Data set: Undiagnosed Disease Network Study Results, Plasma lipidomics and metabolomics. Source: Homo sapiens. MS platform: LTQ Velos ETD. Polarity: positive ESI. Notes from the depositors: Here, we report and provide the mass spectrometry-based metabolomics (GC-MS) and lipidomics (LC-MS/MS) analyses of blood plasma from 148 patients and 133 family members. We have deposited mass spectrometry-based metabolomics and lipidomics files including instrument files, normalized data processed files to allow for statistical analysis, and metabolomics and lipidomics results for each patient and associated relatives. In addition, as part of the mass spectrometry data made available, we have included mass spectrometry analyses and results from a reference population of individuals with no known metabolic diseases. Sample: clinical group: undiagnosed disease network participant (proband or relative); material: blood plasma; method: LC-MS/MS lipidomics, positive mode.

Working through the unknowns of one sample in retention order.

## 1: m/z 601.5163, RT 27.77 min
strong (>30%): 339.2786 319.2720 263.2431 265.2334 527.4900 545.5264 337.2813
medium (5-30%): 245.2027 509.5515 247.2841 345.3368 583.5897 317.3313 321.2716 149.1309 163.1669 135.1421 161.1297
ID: Tentative composition C39H69O4+. A better scan would help confirm this. Some main peaks are unassigned, so the spectrum may be mixed.

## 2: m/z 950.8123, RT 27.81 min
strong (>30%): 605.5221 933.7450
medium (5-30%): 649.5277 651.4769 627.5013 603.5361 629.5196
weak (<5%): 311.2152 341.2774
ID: Tentative composition C61H108NO6+.

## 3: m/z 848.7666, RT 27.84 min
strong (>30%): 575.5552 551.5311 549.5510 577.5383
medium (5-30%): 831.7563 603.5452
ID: The ion is C53H102NO6+. A better scan would help confirm this.

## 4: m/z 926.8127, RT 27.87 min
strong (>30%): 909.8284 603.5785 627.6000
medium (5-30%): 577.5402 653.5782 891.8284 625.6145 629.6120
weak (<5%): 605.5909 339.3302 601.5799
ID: Tentative composition C59H108NO6+.

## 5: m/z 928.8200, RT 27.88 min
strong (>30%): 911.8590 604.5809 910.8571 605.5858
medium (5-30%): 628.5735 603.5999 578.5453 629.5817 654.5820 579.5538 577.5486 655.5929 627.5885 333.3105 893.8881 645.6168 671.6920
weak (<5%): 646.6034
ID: Tentative composition C59H108NO6+. The selected precursor is its M+2 isotope peak.

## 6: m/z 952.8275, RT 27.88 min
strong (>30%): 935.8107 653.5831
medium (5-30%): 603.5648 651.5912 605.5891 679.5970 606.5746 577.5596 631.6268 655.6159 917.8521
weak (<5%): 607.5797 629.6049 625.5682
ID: Tentative composition C61H110NO6+. A better scan would help confirm this.

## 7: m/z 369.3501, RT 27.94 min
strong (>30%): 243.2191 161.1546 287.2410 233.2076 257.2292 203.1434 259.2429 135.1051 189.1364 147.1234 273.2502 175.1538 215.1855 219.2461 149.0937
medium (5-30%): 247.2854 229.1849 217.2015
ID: The ion is C27H45+. A better scan would help confirm this. Some main peaks are unassigned, so the spectrum may be mixed.

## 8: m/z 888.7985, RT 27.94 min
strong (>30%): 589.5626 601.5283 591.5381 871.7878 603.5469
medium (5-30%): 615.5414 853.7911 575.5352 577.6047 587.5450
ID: Tentative composition C56H106NO6+.

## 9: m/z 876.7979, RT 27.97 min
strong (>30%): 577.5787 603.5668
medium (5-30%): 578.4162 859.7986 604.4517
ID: Tentative composition C55H106NO6+. (p = 0.82)

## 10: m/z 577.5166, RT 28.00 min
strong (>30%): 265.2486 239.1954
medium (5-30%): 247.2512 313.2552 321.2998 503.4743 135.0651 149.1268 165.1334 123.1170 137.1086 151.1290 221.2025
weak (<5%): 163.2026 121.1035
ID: Tentative composition C37H69O4+.

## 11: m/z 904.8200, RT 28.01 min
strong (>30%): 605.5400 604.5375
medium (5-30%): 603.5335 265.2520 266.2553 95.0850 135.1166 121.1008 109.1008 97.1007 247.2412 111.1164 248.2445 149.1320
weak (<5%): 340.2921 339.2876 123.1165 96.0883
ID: Tentative composition C57H108NO6+. The selected precursor is its M+2 isotope peak.

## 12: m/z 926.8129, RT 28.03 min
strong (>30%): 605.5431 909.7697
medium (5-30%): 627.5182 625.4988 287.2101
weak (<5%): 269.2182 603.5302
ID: The ion is C59H108NO6+.

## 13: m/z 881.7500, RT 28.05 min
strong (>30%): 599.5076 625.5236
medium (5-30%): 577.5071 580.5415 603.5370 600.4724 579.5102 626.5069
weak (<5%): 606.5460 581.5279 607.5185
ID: The ion is C55H102NaO6+. A better scan would help confirm this.

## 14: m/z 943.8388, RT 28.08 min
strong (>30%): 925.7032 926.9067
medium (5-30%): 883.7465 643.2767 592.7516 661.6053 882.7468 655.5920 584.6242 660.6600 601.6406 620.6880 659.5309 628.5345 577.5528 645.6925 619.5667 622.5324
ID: Tentative composition C59H111N2O6+. Another ion of the same compound would help confirm this. Some main peaks are unassigned, so the spectrum may be mixed.

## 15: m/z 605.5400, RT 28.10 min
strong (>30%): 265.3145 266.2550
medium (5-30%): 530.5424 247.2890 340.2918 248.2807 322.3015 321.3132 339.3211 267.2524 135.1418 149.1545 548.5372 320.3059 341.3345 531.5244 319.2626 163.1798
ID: Tentative composition C39H71O4+. The selected precursor is its M+2 isotope peak.

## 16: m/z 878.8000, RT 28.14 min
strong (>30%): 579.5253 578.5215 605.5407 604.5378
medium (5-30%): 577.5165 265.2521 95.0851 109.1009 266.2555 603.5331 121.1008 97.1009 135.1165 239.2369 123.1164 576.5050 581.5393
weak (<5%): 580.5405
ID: Fragments with one fitting formula: 121.1008 C9H13+, 109.1009 C8H13+, 95.0851 C7H11+.

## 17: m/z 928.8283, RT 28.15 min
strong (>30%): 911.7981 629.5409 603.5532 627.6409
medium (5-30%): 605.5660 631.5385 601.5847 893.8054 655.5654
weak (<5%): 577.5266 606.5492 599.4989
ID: The ion is C59H110NO6+. A better scan would help confirm this.

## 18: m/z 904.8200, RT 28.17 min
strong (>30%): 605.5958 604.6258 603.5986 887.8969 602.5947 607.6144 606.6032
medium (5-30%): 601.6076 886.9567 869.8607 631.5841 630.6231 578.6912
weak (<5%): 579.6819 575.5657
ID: The ion is C57H108NO6+. The selected precursor is its M+2 isotope peak.

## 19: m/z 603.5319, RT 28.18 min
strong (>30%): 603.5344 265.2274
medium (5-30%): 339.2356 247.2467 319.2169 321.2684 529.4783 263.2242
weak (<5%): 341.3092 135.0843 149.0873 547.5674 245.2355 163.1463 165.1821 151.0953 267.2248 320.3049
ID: The ion is C39H71O4+. A better scan would help confirm this.

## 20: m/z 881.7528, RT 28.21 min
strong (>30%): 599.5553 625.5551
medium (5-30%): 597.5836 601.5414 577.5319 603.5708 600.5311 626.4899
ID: The ion is C55H102NaO6+. A better scan would help confirm this.

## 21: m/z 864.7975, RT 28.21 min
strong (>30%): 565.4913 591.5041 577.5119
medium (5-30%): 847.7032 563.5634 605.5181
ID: The ion is C54H106NO6+. Some main peaks are unassigned, so the spectrum may be mixed.

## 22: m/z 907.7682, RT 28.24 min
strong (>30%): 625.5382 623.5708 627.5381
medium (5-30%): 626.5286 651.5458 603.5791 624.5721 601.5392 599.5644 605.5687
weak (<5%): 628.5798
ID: C57H104NaO6+; most likely C57H104O6 as [M+Na]+. No structure assigned. A better scan would help confirm this. (p = 0.91)

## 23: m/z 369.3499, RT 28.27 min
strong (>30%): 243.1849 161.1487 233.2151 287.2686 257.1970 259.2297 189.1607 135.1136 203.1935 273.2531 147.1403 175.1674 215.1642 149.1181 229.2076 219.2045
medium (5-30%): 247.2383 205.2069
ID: Tentative composition C27H45+. A better scan would help confirm this. Some main peaks are unassigned, so the spectrum may be mixed.

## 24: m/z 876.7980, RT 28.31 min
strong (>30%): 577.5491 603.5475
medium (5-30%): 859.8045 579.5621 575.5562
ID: The ion is C55H106NO6+. A better scan would help confirm this. Some main peaks are unassigned, so the spectrum may be mixed.

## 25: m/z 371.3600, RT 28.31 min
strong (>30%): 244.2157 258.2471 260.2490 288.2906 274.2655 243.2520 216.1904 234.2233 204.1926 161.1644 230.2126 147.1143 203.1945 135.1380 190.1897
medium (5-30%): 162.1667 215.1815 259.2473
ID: Fragments with one fitting formula: 161.1644 C8H21N2O+.
